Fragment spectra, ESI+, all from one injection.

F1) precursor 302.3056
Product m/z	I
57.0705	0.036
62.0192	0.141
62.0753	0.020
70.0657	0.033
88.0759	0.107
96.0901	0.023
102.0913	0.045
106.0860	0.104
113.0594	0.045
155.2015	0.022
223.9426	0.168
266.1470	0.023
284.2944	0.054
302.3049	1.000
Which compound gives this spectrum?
Composition C18H40NO2+; not identified further. It comes off at 236 s.

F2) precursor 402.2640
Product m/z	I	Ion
92.0042	0.176
236.9658	0.051
299.9688	0.058
324.0469	0.078
384.2529	0.798	C24H34NO3+ (H2O lost)
402.2629	1.000	C24H36NO4+ precursor
Annotation?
Best ion formula, uncertain: C24H36NO4+. It comes off at 248 s.
Structure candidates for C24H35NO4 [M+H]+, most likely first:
Aspochalasin D, CC1=CC2C=C(C)C(C)C3C(CC(C)C)N=C(O)C23C(=O)C=CC(O)C(O)CC1, p=0.28
none of these, p=0.72

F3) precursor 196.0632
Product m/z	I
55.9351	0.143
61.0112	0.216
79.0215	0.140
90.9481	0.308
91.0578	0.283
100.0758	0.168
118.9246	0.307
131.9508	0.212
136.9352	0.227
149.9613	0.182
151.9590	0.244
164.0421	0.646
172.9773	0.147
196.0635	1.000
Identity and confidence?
Best ion formula, uncertain: C6H14NO4S+. This spectrum alone may not be enough to confirm it. Much of the strong signal is not assigned to this ion. It comes off at 249 s.

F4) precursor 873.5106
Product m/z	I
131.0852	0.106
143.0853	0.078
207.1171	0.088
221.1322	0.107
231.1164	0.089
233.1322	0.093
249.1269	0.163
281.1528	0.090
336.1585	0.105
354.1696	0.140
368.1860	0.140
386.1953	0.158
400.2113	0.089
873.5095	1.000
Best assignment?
By mass alone: 143.0853 C11H11+, 131.0852 C10H11+. It comes off at 251 s.

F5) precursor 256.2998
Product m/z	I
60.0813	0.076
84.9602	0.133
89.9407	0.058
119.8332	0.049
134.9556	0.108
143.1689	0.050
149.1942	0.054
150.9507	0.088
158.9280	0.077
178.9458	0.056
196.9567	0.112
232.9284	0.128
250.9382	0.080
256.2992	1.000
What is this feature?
Composition C17H38N+; not identified further. It comes off at 254 s.

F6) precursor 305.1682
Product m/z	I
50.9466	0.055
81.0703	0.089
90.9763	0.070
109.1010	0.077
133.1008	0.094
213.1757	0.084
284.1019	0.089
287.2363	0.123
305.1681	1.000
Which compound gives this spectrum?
Composition C11H26N2NaO6+; not identified further. This ion alone may not settle the call. It comes off at 284 s.

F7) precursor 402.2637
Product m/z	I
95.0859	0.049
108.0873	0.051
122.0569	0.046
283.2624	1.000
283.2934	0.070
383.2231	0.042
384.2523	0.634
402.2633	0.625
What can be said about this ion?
Best ion formula, uncertain: C24H36NO4+. A better scan would help confirm this. It comes off at 285 s.

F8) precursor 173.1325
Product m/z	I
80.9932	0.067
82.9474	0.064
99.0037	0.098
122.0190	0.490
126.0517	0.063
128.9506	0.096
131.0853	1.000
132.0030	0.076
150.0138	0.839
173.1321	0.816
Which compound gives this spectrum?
Composition C13H17+; not identified further. A better scan would help confirm this. It comes off at 306 s.

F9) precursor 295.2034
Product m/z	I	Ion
59.0360	0.057
62.0799	0.057
98.9841	1.000	H4O4P+ (C14H28 lost)
99.9651	0.063
127.0152	0.828	C2H8O4P+ (C12H24 lost)
179.0085	0.060
211.1087	0.141	C8H20O4P+ (C6H12 lost)
Which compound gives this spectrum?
C14H32O4P+; most likely C14H31O4P as [M+H]+. No structure assigned. It comes off at 307 s.

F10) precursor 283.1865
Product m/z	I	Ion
52.0652	0.058
70.0656	0.210	C4H8N+
91.0258	0.053
97.1009	0.055	C7H13+ (C4H14N2O6 lost)
125.0607	0.058	C7H9O2+ (C4H18N2O4 lost)
144.1015	0.205	C7H14NO2+ (C4H13NO4 lost)
162.1122	1.000	C7H16NO3+ (C4H11NO3 lost)
199.9949	0.061
283.1855	0.827	C11H27N2O6+ precursor
Identity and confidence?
[M+H]+ of C11H26N2O6, probably Bis-tris propane, OCC(CO)(CO)NCCCNC(CO)(CO)CO. Class: Organonitrogen compounds. It comes off at 309 s.
Structure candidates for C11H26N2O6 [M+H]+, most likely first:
Bis-tris propane, OCC(CO)(CO)NCCCNC(CO)(CO)CO, p=0.72
none of these, p=0.28

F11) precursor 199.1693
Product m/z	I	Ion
55.0547	0.055	C4H7+ (C8H16O2 lost)
69.0704	1.000	C5H9+ (C7H14O2 lost)
74.0968	0.153
89.8635	0.048
111.1167	0.628	C8H15+ (C4H8O2 lost)
128.9503	0.054
139.8325	0.076
Best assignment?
C12H23O2+; most likely C12H22O2 as [M+H]+. No structure assigned. It comes off at 313 s.

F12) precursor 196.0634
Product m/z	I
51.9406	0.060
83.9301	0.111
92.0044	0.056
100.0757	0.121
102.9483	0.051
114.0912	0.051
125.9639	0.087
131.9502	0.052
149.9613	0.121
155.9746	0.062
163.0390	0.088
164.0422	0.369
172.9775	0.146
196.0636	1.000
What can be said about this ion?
Best ion formula, uncertain: C6H14NO4S+. It comes off at 319 s.

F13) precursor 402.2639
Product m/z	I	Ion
50.9936	0.056
92.0042	0.145
128.1580	0.053
162.0277	0.053
178.1399	0.063
184.0687	0.060
311.2152	0.066
324.2320	0.076	C22H30NO+ (C2H6O3 lost)
384.2526	0.975	C24H34NO3+ (H2O lost)
402.2637	1.000	C24H36NO4+ precursor
Annotation?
[M+H]+ of C24H35NO4; best candidate, uncertain: Aspochalasin D, CC1=CC2C=C(C)C(C)C3C(CC(C)C)N=C(O)C23C(=O)C=CC(O)C(O)CC1. It comes off at 329 s.
Structure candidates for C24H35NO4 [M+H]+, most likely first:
Aspochalasin D, CC1=CC2C=C(C)C(C)C3C(CC(C)C)N=C(O)C23C(=O)C=CC(O)C(O)CC1, p=0.51
C=C1C2CC3(C1OC(C)=O)C1CC4C5(C)CCC(O)C4(C1N(CC)C5)C3CC2O, p=0.09
none of these, p=0.40

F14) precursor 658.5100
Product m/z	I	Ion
61.0013	0.062
61.0045	0.057
85.0903	0.052
89.0599	1.000	C4H9O2+
121.1564	0.056
133.0860	0.520	C6H13O3+
149.8231	0.068
164.8075	0.057
177.1124	0.147	C8H17O4+
187.8058	0.054
459.2798	0.419	C20H43O11+ (C13H29N lost)
534.5104	0.070
646.2344	0.061
658.5133	0.360	C33H72NO11+ precursor
What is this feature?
C33H72NO11+; most likely C33H68O11 as [M+NH4]+. No structure assigned. Class: Organooxygen compounds. It comes off at 336 s.
Structure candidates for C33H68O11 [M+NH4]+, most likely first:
C13-Alcohol-10-ethoxylate, CCCCCCCCCCCCCOCCOCCOCCOCCOCCOCCOCCOCCOCCOCCO, p=0.23
CCCCCCCCCCCC(C)OCCOCCOCCOCCOCCOCCOCCOCCOCCOCCO, p=0.20
CC(C)CCCCCCCCCCOCCOCCOCCOCCOCCOCCOCCOCCOCCOCCO, p=0.05
none of these, p=0.52

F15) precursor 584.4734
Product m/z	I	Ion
87.0989	0.041
89.0600	1.000	C4H9O2+
92.0106	0.041
133.0857	0.571	C6H13O3+
146.9987	0.045
177.1124	0.125	C8H17O4+
371.2273	0.558	C16H35O9+
584.4729	0.293	C30H66NO9+ precursor
What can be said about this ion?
Tentatively CCCCCCCCCCCCCCOCCOCCOCCOCCOCCOCCOCCOCCO or a related isomer (C30H62O9, [M+NH4]+). It comes off at 356 s.
Structure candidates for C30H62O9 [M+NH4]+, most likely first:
CCCCCCCCCCCCCCOCCOCCOCCOCCOCCOCCOCCOCCO, p=0.60
none of these, p=0.40

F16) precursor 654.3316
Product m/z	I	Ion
57.0705	0.150	C4H9+
83.0497	0.122	C5H7O+
147.1170	0.127	C11H15+
239.0464	0.059	C11H12O4P+
337.0230	0.337	C11H15O8P2+
393.0856	0.140	C15H23O8P2+
469.1171	0.068	C21H27O8P2+ (C12H27N lost)
525.1794	0.273	C25H35O8P2+ (C8H19N lost)
581.2421	0.592	C29H43O8P2+ (C4H11N lost)
637.3044	1.000	C33H51O8P2+ (NH3 lost)
Best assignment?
[M+NH4]+ of C33H50O8P2; best candidate, uncertain: CC(C)(C)c1ccc(OP2(=O)OCC3(CO2)COP(=O)(Oc2ccc(C(C)(C)C)cc2C(C)(C)C)OC3)c(C(C)(C)C)c1. It comes off at 358 s.
Structure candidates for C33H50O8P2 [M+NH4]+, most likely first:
CC(C)(C)c1ccc(OP2(=O)OCC3(CO2)COP(=O)(Oc2ccc(C(C)(C)C)cc2C(C)(C)C)OC3)c(C(C)(C)C)c1, p=0.66
none of these, p=0.34

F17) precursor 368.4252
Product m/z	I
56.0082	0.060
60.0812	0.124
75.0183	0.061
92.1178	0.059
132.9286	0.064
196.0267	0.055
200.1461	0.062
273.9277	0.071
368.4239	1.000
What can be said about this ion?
Best ion formula, uncertain: C25H54N+. It comes off at 359 s.

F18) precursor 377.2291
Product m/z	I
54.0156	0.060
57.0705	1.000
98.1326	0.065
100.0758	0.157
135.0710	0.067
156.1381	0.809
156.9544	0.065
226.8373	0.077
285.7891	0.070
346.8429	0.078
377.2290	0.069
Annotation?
By mass alone: 57.0705 C4H9+. Tentative formulas, best first: C17H33N2O7+ (56% of fragment height). It comes off at 363 s.

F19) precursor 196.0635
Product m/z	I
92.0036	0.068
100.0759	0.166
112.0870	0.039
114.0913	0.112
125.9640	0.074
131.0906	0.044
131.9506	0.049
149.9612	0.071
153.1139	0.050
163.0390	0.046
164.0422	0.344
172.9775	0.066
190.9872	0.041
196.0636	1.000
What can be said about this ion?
Best ion formula, uncertain: C6H14NO4S+. It comes off at 374 s.

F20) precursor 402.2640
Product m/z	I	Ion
68.9935	0.053
69.8972	0.066
92.0047	0.118
116.1429	0.054	C7H18N+
227.9881	0.061
311.0111	0.077
350.2567	0.061
384.2517	0.583	C24H34NO3+ (H2O lost)
402.2630	1.000	C24H36NO4+ precursor
What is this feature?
Best ion formula, uncertain: C24H36NO4+. It comes off at 384 s.
Structure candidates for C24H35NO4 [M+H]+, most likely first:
Aspochalasin D, CC1=CC2C=C(C)C(C)C3C(CC(C)C)N=C(O)C23C(=O)C=CC(O)C(O)CC1, p=0.44
none of these, p=0.56

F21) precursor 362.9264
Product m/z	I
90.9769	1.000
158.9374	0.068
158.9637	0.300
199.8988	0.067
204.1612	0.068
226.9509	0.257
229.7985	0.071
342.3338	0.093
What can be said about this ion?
Likely inorganic or metal-containing ion. It comes off at 397 s.

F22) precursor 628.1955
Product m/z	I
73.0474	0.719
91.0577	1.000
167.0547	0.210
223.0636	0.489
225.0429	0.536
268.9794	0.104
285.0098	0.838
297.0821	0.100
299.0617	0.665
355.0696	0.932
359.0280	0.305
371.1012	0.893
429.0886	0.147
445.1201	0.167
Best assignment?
Likely siloxane background ion. It comes off at 399 s.

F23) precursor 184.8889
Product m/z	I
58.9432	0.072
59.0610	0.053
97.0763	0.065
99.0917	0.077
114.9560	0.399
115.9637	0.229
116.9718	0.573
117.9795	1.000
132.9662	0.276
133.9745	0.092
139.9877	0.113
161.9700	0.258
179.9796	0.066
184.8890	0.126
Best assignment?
Likely inorganic or metal-containing ion. It comes off at 400 s.

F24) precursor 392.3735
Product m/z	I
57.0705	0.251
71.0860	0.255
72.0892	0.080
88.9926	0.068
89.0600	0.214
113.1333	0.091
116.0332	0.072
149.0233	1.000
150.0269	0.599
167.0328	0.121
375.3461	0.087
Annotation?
C22H50NO4+; most likely C22H46O4 as [M+NH4]+. No structure assigned. It comes off at 409 s.

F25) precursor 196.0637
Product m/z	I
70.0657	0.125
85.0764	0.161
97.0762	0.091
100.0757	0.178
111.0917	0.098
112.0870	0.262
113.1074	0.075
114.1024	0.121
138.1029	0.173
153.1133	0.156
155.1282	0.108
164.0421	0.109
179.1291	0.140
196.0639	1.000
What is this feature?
Best ion formula, uncertain: C6H14NO4S+. It comes off at 418 s.

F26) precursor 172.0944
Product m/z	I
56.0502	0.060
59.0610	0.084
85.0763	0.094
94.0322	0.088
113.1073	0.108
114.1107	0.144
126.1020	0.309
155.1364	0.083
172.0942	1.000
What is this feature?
By mass alone: 126.1020 C6H12N3+. It comes off at 418 s.

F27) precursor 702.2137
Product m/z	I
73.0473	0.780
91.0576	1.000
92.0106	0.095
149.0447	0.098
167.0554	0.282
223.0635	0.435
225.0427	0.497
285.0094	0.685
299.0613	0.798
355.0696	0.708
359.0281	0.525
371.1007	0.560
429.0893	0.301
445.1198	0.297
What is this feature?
Likely siloxane background ion. It comes off at 422 s.

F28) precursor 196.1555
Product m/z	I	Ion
70.0656	0.458	C4H8N+ (C5H10N4 lost)
85.0764	0.558	C4H9N2+ (C5H9N3 lost)
92.0038	0.609
100.0760	0.461
111.0915	0.424	C6H11N2+ (C3H7N3 lost)
112.0868	0.994	C5H10N3+ (C4H8N2 lost)
113.1070	0.489	C6H13N2+ (C3H5N3 lost)
114.1024	0.467	C5H12N3+ (C4H6N2 lost)
138.1023	0.843	C7H12N3+ (C2H6N2 lost)
153.1134	0.557	C7H13N4+ (C2H5N lost)
155.1290	0.426	C7H15N4+ (C2H3N lost)
164.0415	1.000
179.1287	0.875	C9H15N4+ (NH3 lost)
196.1556	0.796	C9H18N5+ precursor
Identity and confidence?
Composition C9H18N5+; not identified further. It comes off at 428 s.

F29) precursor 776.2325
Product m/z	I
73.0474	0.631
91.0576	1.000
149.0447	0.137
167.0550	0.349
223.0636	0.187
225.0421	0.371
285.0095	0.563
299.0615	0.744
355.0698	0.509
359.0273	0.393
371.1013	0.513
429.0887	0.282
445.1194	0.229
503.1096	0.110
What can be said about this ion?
Likely siloxane background ion. It comes off at 438 s.

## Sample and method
MS platform: LTQ Orbitrap
Preparation in this study: Pure compounds analysed by LC-MS/MS on an LTQ Orbitrap in positive ion mode.
Method: LTQ Orbitrap, positive mode
Run type: standard
Material: pure plant-isolated natural compound
Data set: MSMS-Chooser-[PF078-Stds-01]
Keywords: Natural produtcs, Plant isolated compounds, Pure compounds
